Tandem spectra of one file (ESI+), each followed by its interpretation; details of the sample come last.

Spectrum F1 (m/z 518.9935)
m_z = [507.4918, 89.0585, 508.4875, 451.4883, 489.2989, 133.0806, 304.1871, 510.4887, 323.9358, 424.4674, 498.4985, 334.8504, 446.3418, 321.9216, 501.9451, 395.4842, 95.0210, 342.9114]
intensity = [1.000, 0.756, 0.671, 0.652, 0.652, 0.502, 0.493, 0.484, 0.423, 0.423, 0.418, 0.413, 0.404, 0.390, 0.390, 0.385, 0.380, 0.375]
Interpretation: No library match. No confident formula. Fragments with one fitting formula: 89.0585 C4H9O2+. Retention time: 300 s.

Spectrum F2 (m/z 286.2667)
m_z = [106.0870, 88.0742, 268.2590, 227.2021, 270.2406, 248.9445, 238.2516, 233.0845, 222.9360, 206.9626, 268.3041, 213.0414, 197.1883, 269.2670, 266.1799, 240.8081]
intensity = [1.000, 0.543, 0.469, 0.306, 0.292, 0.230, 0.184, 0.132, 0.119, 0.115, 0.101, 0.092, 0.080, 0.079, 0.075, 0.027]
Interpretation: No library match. No confident formula. Retention time: 313 s.

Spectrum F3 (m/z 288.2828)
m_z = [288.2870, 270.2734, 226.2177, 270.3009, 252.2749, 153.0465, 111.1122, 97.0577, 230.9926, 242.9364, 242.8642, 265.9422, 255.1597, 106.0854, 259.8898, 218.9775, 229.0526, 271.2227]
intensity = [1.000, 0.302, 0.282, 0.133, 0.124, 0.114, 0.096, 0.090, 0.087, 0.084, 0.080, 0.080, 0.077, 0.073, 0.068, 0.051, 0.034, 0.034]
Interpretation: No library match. No confident formula. Losses from the precursor: H2O to 270.2734. Retention time: 320 s.

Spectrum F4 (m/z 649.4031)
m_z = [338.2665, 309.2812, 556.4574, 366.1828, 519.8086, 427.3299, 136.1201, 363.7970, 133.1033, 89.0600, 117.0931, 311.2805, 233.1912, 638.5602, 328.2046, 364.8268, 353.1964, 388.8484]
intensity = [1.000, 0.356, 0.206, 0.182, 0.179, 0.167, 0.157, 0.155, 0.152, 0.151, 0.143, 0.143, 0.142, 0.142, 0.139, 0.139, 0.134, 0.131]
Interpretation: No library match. No confident formula. Fragments with one fitting formula: 89.0600 C4H9O2+. Retention time: 356 s.

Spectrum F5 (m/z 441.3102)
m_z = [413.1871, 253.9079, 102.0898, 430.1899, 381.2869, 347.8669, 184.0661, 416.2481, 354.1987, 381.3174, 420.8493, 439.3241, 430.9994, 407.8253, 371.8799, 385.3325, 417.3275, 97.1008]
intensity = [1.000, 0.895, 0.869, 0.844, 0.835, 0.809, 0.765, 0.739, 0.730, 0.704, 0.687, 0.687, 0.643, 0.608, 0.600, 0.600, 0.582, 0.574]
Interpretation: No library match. No confident formula. Losses from the precursor: C2H4O2 to 381.2869. Fragments with one fitting formula: 97.1008 C7H13+. Retention time: 385 s.

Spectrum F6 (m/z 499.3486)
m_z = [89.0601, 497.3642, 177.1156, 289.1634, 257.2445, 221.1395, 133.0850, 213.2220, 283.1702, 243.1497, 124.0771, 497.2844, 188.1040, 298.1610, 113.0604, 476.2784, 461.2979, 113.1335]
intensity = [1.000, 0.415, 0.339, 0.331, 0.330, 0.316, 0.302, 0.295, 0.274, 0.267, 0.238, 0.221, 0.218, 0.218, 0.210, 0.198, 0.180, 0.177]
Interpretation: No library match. No confident formula. Fragments with one fitting formula: 113.1335 C8H17+, 89.0601 C4H9O2+. Retention time: 389 s.

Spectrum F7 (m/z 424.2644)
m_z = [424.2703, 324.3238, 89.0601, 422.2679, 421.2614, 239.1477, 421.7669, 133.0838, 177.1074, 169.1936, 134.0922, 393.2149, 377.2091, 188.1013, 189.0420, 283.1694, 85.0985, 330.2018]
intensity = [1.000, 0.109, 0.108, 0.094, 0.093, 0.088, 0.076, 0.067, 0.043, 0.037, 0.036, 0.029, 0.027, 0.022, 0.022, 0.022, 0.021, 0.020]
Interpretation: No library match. No confident formula. Fragments with one fitting formula: 169.1936 C12H25+, 89.0601 C4H9O2+. Retention time: 392 s.

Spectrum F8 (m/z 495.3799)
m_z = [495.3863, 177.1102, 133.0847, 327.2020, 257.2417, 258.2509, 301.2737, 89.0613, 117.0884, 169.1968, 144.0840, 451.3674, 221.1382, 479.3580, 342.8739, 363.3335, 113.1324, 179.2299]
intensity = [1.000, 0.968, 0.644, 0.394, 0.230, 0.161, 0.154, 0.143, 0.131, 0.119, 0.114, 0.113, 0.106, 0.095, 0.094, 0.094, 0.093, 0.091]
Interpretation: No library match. No confident formula. Fragments with one fitting formula: 169.1968 C12H25+, 113.1324 C8H17+, 89.0613 C4H9O2+. Retention time: 399 s.

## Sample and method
Organism or sample type: Homo sapiens
MS platform: maXis
Preparation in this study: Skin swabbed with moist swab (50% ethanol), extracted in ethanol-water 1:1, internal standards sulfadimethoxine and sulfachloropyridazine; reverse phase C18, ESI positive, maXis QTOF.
This injection: clinical group: healthy; material: facial skin swab; method: C18 reverse phase, ESI positive, maXis; extract: ethanol-water 1:1
Study: Shiseido skin samples
Repository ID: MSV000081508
